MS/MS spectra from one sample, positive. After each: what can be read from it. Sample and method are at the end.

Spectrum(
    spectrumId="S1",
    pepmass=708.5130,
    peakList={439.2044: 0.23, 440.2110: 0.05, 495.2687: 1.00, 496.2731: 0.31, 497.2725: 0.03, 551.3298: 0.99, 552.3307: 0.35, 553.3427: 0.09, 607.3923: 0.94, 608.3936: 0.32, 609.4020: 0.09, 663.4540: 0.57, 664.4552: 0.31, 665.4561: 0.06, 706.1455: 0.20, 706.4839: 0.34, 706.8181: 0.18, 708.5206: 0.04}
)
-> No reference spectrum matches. Formula candidates: C51H66NO+ (score 0.12, explains 45%). Neutral losses: C2H7N to 663.4540. RT = 10.7 min

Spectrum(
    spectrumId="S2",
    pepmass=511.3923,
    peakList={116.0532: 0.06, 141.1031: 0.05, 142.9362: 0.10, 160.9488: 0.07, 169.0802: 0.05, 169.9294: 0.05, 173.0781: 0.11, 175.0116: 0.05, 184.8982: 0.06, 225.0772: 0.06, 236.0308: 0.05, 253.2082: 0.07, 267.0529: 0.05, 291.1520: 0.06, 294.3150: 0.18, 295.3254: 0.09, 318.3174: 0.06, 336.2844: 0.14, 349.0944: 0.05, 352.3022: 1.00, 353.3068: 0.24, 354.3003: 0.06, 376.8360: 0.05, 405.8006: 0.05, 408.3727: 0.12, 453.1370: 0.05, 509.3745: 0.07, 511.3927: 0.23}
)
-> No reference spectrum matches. Formula candidates: C29H55N2O3S+ (score 0.10, explains 35%). RT = 9.3 min

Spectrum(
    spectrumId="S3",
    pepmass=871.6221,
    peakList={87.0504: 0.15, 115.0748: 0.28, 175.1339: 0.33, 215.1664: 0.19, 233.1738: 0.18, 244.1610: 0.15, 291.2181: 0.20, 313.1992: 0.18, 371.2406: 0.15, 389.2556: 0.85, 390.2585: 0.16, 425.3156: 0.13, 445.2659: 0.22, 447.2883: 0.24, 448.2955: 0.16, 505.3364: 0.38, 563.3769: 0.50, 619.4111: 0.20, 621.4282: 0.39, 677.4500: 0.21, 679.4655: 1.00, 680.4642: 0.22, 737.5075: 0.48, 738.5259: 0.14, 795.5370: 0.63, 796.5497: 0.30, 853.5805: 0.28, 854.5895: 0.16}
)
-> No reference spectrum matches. No formula scored well. By mass alone: 115.0748 C6H11O2+. RT = 9.6 min

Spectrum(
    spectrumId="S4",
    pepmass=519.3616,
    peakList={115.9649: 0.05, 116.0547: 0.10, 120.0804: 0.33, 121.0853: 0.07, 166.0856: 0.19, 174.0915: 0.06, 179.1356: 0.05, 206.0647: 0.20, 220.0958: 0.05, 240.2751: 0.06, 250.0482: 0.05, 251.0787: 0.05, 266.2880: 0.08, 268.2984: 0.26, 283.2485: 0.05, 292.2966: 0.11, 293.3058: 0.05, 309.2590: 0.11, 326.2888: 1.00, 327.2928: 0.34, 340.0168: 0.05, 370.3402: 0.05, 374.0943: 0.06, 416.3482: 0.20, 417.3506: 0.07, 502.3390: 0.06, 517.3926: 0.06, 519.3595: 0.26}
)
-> C30H51N2O3S+; most likely C30H50N2O3S as [M+H]+. No structure assigned. RT = 9.2 min

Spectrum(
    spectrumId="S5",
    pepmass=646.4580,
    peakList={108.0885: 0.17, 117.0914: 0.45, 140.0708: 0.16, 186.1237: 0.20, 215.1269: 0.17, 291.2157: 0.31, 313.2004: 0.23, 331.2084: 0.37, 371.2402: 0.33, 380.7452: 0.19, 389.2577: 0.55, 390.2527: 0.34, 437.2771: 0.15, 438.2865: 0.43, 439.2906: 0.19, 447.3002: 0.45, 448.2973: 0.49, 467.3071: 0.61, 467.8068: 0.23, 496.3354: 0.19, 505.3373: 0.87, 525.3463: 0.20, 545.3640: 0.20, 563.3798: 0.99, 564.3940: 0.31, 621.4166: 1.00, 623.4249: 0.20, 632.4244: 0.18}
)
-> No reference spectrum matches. No formula scored well. By mass alone: 140.0708 C7H10NO2+, 117.0914 C6H13O2+. RT = 10.2 min

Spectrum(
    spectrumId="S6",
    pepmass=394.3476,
    peakList={106.0647: (0.01, "C7H8N+"), 109.0187: 0.01, 125.0875: 0.01, 133.0992: 0.01, 134.0964: (0.16, "C9H12N+"), 135.1007: 0.02, 183.1127: 0.01, 197.0436: 0.01, 209.1369: 0.01, 214.1289: 0.01, 221.9372: 0.01, 227.1299: 0.01, 229.1297: 0.01, 233.0817: 0.01, 241.1611: 0.01, 250.1655: 0.01, 251.1644: 0.02, 268.1828: 0.01, 320.1589: 0.01, 322.2537: (0.19, "C23H32N+ (C5H12 lost)"), 323.2618: 0.09, 379.3264: 0.01, 394.3464: (1.00, "C28H44N+ precursor")}
)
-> C28H44N+; most likely C28H43N as [M+H]+. No structure assigned. This scan alone may not settle the call. RT = 9.7 min.
Candidates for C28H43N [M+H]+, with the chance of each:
0.30 DODPA, CC(C)(C)CC(C)(C)c1ccc(Nc2ccc(C(C)(C)CC(C)(C)C)cc2)cc1
0.04 CCC(C)CC(C)(C)c1ccc(Nc2ccc(C(C)(C)CC(C)(C)C)cc2)cc1
0.66 something else

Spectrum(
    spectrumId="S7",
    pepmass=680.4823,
    peakList={216.9187: 0.04, 439.2015: (0.23, "C26H32O4P+"), 440.2082: 0.05, 495.2666: (1.00, "C30H40O4P+"), 496.2730: (0.30, "C30H41O4P+•"), 497.2693: 0.04, 551.3307: 0.79, 552.3370: 0.28, 553.3408: 0.08, 554.3488: 0.03, 607.3928: (0.76, "C38H56O4P+ (C4H11N lost)"), 608.3954: 0.42, 609.3969: 0.05, 663.4543: (0.43, "C42H64O4P+ (NH3 lost)"), 664.4614: (0.13, "C42H65O4P+•"), 665.4630: 0.05}
)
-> [M+NH4]+ of C42H63O4P, probably Tris(2,4-di-tert-butylphenyl)phosphate, CC(C)(C)c1ccc(OP(=O)(Oc2ccc(C(C)(C)C)cc2C(C)(C)C)Oc2ccc(C(C)(C)C)cc2C(C)(C)C)c(C(C)(C)C)c1. Class: Organic phosphoric acids and derivatives. RT = 10.7 min.
Candidates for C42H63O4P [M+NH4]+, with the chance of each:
0.80 Tris(2,4-di-tert-butylphenyl)phosphate, CC(C)(C)c1ccc(OP(=O)(Oc2ccc(C(C)(C)C)cc2C(C)(C)C)Oc2ccc(C(C)(C)C)cc2C(C)(C)C)c(C(C)(C)C)c1
0.20 something else

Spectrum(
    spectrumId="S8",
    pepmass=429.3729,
    peakList={137.0973: 0.15, 163.0752: (0.05, "C10H11O2+"), 165.0915: (1.00, "C10H13O2+"), 166.1001: 0.06, 205.1255: 0.14}
)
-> Best ion formula, uncertain: C29H49O2+. This scan alone may not settle the call. RT = 8.8 min

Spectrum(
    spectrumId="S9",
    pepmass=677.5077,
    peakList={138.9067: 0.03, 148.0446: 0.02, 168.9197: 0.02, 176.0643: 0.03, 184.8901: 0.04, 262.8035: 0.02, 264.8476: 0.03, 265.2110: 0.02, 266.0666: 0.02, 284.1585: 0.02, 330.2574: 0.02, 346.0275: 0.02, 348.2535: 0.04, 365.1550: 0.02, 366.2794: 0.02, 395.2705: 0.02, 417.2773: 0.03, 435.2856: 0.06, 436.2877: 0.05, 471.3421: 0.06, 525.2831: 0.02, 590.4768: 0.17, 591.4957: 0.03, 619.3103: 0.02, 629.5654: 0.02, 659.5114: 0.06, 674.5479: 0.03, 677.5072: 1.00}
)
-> Composition C37H70N2NaO7+; not identified further. This scan alone may not settle the call. RT = 10.0 min

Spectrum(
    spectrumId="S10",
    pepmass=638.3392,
    peakList={159.0823: 0.03, 193.0413: 0.03, 215.1409: 0.13, 223.0536: 0.41, 224.0567: 0.06, 241.0638: 0.06, 243.1759: 0.04, 271.2055: (0.26, "C19H27O+"), 272.2098: 0.07, 279.1145: (0.42, "C15H20O3P+"), 280.1225: (0.08, "C11H24NO3P2+"), 297.1254: (0.13, "C15H22O4P+"), 335.1791: (0.28, "C26H23+"), 377.0973: 0.04, 397.0697: 0.04, 433.1564: 0.07, 453.1238: (0.37, "C21H27O7P2+"), 454.1262: 0.07, 509.1861: (1.00, "C25H35O7P2+"), 510.1894: 0.23, 511.1914: 0.04, 565.2488: (0.41, "C29H43O7P2+ (C4H11N lost)"), 566.2532: 0.18, 621.3125: 0.45, 622.3184: 0.15}
)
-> Tentatively CC(C)(C)c1ccc(OP2OCC3(CO2)COP(=O)(Oc2ccc(C(C)(C)C)cc2C(C)(C)C)OC3)c(C(C)(C)C)c1 (C33H50O7P2, [M+NH4]+). RT = 9.1 min.
Candidates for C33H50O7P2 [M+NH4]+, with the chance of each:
0.53 CC(C)(C)c1ccc(OP2OCC3(CO2)COP(=O)(Oc2ccc(C(C)(C)C)cc2C(C)(C)C)OC3)c(C(C)(C)C)c1
0.47 something else

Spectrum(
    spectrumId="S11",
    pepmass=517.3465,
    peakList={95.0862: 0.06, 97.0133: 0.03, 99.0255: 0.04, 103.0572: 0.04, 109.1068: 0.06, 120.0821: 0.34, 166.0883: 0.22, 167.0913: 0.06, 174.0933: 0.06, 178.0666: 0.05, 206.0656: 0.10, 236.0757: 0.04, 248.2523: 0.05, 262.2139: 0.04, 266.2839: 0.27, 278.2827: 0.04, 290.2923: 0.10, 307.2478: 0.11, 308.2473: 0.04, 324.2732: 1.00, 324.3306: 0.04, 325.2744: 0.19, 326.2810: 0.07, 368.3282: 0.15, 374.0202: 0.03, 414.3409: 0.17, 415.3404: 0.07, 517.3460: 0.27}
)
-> C30H49N2O3S+; most likely C30H48N2O3S as [M+H]+. No structure assigned. RT = 8.7 min

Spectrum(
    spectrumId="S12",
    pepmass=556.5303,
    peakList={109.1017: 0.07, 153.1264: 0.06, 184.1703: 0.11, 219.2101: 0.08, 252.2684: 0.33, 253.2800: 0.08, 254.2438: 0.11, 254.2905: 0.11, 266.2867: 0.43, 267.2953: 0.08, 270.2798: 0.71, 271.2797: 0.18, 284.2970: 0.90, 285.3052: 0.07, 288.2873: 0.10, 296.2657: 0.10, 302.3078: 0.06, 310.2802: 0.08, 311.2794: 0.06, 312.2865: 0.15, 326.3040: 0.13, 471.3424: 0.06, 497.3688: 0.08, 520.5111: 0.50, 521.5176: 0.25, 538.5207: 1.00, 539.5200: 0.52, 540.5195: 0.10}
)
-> C34H70NO4+; most likely C34H69NO4 as [M+H]+. No structure assigned. RT = 10.0 min

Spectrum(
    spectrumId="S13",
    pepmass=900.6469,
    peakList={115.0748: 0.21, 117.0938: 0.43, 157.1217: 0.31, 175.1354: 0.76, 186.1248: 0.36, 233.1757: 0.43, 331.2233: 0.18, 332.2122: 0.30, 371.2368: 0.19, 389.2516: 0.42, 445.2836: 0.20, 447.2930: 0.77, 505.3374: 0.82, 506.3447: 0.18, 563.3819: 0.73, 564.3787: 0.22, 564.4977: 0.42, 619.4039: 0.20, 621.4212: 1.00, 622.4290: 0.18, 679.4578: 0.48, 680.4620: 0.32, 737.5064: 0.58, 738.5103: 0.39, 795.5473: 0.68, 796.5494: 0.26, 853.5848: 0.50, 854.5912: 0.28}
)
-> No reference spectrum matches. No formula scored well. By mass alone: 157.1217 C9H17O2+, 115.0748 C6H11O2+. RT = 9.8 min

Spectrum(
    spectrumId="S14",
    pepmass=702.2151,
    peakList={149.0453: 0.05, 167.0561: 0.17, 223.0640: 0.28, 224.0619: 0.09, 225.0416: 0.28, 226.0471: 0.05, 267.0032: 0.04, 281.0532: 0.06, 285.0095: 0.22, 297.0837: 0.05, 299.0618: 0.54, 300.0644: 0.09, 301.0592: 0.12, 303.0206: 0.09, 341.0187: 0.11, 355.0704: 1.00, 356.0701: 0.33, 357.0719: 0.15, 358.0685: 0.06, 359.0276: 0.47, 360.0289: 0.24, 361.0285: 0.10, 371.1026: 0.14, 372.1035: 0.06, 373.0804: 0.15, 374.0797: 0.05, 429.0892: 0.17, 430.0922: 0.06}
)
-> Likely siloxane background ion. RT = 9.3 min

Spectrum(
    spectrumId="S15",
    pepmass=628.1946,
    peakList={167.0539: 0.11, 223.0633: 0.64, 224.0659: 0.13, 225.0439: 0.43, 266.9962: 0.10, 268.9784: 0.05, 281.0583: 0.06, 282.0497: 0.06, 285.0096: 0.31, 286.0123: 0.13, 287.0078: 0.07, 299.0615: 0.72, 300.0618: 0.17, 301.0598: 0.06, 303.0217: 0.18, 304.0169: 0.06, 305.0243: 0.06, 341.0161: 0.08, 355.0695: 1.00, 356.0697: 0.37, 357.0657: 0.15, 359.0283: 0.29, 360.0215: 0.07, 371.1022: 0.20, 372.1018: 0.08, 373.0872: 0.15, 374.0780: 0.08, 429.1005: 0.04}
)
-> Likely siloxane background ion. RT = 8.8 min

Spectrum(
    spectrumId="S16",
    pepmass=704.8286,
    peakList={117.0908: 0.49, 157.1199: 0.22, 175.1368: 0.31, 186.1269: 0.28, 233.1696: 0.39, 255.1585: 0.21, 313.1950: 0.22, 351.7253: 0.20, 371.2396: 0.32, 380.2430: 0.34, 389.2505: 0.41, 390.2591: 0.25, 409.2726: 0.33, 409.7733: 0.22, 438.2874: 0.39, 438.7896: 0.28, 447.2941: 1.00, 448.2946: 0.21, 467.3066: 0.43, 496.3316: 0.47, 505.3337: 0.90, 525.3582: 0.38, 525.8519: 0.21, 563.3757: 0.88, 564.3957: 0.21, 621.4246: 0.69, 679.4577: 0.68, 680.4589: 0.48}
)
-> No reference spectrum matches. No formula scored well. By mass alone: 117.0908 C6H13O2+. RT = 10.7 min

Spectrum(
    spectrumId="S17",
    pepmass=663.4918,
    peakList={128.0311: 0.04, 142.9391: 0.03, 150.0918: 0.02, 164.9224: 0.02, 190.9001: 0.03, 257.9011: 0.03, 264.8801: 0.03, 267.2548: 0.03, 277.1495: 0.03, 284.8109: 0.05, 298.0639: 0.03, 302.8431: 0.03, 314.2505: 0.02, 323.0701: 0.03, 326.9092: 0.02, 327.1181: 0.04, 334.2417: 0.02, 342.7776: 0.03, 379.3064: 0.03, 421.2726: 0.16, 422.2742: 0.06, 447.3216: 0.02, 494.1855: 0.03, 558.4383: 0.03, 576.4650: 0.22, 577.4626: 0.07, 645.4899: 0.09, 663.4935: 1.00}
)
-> Best ion formula, uncertain: C36H68N2NaO7+. This scan alone may not settle the call. RT = 9.8 min

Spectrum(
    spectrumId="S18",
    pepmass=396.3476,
    peakList={94.0682: 0.09, 96.0437: (0.06, "C5H6NO+"), 96.0571: 0.05, 98.0616: 0.05, 110.0586: 0.08, 111.0574: 0.04, 112.0720: 0.09, 122.0626: 0.10, 128.0712: (0.48, "C6H10NO2+"), 129.0541: (0.04, "C6H9O3+"), 129.0736: 0.08, 131.0544: 0.05, 137.1306: 0.04, 140.0710: (1.00, "C7H10NO2+"), 140.1142: 0.05, 141.0757: 0.10, 150.0968: 0.05, 154.0844: 0.10, 171.0080: 0.04, 197.1373: 0.04, 215.1051: 0.05, 245.8573: 0.04, 268.3014: 0.21, 269.3021: 0.09, 318.3199: 0.30, 378.3367: (0.25, "C24H44NO2+ (H2O lost)"), 379.3389: 0.05, 396.3466: (0.87, "C24H46NO3+ precursor")}
)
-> Composition C24H46NO3+; not identified further. This scan alone may not settle the call. RT = 9.0 min

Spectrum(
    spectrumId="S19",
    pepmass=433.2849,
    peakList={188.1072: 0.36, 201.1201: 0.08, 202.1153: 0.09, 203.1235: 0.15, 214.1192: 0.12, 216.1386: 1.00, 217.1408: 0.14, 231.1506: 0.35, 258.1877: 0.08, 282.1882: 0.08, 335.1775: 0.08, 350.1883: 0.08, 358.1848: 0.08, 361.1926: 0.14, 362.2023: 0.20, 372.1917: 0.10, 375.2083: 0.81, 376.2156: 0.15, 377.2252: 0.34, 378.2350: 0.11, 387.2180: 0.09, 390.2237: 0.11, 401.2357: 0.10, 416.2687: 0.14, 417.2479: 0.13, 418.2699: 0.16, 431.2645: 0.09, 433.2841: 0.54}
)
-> [M+H]+ of C28H36N2O2, probably CCOc1ccc2c(c1)C(C)=CC(C)(C)N2c1cc(OCC)cc2c1NC(C)(C)C=C2C. RT = 8.6 min

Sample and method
Organism: Mus musculus
Mass spectrometer: impact
Sample: extract: methanol-water (1:1); health: healthy; method: C18 RP-UHPLC, Bruker Maxis Impact, positive ESI; material: caecum tissue
Study: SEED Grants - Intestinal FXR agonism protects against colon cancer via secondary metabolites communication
Keywords: SEED Grants, Mouse, GNPS, Metabolomics
